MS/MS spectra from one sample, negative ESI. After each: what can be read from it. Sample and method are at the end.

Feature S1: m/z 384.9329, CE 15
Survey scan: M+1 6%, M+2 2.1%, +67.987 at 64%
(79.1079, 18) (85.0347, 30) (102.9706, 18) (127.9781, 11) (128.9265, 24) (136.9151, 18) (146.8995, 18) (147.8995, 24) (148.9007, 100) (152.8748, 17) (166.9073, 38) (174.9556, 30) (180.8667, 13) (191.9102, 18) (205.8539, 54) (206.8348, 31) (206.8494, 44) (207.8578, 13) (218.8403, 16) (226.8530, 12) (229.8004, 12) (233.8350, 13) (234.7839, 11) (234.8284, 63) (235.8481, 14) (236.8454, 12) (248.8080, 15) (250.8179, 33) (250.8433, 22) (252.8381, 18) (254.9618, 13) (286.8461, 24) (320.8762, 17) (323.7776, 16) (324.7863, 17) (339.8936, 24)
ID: Reads as inorganic or metal-containing ion. A better scan would help confirm this. Estimated probability 0.75. Retention time: 13.4 min.

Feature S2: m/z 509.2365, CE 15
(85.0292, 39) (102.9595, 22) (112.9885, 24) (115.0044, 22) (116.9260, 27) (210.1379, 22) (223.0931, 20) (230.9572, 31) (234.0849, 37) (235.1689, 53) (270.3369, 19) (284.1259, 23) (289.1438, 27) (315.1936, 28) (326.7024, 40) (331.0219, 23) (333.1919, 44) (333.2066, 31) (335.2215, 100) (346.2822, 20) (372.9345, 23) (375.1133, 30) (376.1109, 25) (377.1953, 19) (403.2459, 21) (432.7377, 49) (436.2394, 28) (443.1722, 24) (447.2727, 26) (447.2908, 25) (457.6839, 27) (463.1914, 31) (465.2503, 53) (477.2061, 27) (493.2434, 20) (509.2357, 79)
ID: Mass differences fit CO2 to 465.2503, C6H8O6 to 333.2066. The spectrum may be mixed. Retention time: 6.7 min.

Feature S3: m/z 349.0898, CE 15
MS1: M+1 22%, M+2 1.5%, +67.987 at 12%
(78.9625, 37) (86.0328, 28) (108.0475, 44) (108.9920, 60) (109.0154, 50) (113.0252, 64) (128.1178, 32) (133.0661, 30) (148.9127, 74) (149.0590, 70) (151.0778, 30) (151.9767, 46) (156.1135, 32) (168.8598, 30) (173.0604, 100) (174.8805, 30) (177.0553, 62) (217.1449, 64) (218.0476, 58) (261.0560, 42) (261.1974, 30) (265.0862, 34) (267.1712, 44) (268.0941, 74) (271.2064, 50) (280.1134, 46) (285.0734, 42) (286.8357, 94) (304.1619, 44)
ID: Mass differences fit CH2O2 + H2O to 285.0734. Ion formula probably C15H18NaO8-. Another ion of the same compound would help confirm this. Retention time: 5.8 min.

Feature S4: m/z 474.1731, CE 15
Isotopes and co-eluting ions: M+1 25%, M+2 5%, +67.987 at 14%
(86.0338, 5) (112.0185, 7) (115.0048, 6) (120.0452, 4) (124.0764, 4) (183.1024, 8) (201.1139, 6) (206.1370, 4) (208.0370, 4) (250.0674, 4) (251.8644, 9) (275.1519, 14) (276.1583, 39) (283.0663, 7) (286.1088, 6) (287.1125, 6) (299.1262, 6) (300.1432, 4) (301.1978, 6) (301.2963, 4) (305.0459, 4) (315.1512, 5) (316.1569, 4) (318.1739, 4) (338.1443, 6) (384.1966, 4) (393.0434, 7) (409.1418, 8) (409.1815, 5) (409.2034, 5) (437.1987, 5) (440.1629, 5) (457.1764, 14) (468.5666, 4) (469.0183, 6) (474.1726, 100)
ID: Ion C22H29NNaO9-, likely [M+Na-2H]- of C22H31NO9; structure open. Another ion of the same compound would help confirm this. Estimated probability 0.82. Retention time: 6.0 min.

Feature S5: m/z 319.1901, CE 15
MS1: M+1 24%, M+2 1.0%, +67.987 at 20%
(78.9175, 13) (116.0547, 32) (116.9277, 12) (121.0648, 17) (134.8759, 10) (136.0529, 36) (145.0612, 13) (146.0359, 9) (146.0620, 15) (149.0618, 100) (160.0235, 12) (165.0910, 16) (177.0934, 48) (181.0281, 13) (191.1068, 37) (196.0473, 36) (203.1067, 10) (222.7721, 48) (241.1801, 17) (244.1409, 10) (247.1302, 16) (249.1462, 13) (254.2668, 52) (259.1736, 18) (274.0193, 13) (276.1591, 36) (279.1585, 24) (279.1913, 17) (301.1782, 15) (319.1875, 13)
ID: Mass differences fit H2O to 301.1782. Main product ions: 191.1068 C12H15O2-, 177.0934 C11H13O2-, 149.0618 C9H9O2-. Ion formula probably C19H27O4-. Some main peaks are unassigned, so the spectrum may be mixed. Retention time: 6.8 min.

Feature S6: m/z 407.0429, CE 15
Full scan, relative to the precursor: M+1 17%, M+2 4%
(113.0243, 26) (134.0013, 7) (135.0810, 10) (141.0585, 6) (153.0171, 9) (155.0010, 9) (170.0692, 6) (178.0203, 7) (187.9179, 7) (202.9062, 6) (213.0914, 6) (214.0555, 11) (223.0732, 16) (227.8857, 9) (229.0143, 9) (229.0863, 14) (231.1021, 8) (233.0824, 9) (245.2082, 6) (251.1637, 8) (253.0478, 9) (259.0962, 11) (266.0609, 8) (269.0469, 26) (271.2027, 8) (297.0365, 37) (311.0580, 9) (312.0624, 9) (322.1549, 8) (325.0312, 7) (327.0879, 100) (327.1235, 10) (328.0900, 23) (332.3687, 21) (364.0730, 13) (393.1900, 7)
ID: Mass differences fit SO3 to 327.0879. Main product ions: 327.0879 C18H15O6-, 113.0243 C5H5O3-. Ion formula probably C18H15O9S-. Estimated probability 0.58. Retention time: 6.2 min.

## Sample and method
MS platform: Waters SYNAPT G2-S
